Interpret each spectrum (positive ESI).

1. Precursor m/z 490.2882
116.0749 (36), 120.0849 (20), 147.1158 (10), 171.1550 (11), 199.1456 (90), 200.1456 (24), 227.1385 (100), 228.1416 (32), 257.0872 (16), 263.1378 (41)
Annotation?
Tentative composition C26H40N3O6+. Another ion of the same compound would help confirm this. (p = 0.55). Eluted at 212 s.
Peaks: 263.1378 = C14H19N2O3+ | 227.1385 = C11H19N2O3+ | 199.1456 = C10H19N2O2+ | 147.1158 = C11H15+

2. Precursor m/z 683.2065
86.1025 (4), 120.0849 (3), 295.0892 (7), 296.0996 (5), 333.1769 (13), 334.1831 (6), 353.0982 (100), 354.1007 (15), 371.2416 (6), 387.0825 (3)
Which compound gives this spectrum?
Tentative composition C36H36NaO12+. (p = 0.68). Eluted at 244 s.

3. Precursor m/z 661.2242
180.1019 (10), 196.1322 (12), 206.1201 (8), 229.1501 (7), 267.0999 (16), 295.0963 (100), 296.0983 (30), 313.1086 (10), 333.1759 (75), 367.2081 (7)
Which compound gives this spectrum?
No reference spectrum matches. No confident formula. Eluted at 244 s.

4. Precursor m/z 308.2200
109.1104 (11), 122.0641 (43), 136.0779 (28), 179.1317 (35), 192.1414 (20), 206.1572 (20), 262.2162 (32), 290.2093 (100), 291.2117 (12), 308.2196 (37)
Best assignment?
Ion C18H30NO3+, likely [M+H]+ of C18H29NO3; structure open. Eluted at 275 s.

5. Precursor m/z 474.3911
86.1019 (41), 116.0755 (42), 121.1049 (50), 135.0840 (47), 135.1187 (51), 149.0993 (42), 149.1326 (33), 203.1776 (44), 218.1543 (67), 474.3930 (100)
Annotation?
Ion formula C30H52NO3+; adduct and structure open. Much of the strong signal is not assigned to this ion. Eluted at 320 s.

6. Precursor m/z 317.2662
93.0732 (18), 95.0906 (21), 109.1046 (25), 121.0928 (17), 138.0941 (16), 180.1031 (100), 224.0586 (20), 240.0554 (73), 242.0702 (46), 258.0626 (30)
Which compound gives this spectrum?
Tentative composition C18H37O4+. Another ion of the same compound would help confirm this. Much of the strong signal is not assigned to this ion. Eluted at 337 s.

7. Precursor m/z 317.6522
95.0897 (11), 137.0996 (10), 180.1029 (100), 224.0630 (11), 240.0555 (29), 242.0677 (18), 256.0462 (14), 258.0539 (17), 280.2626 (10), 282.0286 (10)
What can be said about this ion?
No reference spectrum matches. No confident formula. Eluted at 344 s.

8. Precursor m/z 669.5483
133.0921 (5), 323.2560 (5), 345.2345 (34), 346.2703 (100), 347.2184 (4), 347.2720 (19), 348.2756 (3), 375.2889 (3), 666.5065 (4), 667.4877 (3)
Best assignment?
Tentative composition C40H74N2NaO4+. A better scan would help confirm this. (p = 0.84). Eluted at 445 s.
Peaks: 346.2703 = C20H37NNaO2+

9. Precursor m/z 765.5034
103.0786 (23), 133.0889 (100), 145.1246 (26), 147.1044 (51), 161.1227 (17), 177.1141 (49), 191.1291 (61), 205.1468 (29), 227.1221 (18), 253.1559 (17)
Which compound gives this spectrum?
Tentative composition C43H74O9P+. Another ion of the same compound would help confirm this. Much of the strong signal is not assigned to this ion. Eluted at 545 s.

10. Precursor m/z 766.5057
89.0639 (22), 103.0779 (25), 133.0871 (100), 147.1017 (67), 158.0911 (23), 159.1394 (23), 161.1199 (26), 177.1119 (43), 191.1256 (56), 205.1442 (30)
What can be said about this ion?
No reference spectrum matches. No confident formula. Low-mass fragments fit 159.1394 C9H19O2+. Eluted at 551 s.

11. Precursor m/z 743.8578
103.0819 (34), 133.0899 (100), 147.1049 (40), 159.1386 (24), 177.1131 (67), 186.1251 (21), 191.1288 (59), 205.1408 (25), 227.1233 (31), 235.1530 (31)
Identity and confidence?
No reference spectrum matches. No confident formula. Eluted at 566 s.

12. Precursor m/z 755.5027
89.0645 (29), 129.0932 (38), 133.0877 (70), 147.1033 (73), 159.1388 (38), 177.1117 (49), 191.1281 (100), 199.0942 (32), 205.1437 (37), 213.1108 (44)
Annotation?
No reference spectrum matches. No confident formula. Low-mass fragments fit 159.1388 C9H19O2+. Eluted at 568 s.

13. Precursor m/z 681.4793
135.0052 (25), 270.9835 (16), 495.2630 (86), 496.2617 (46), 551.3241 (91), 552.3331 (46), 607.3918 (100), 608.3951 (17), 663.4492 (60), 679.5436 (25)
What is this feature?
Tentative composition C42H67NO4P+. What was isolated is the M+1 isotope of that ion. Eluted at 718 s.

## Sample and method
Sample origin: Mus musculus
Mass spectrometer: maXis 4G
Sample: treatment: glycocholic acid gavage; material: feces; time: time point 3; extract: methanol-water (7:3)
Data set: Bile acids gavage experiment
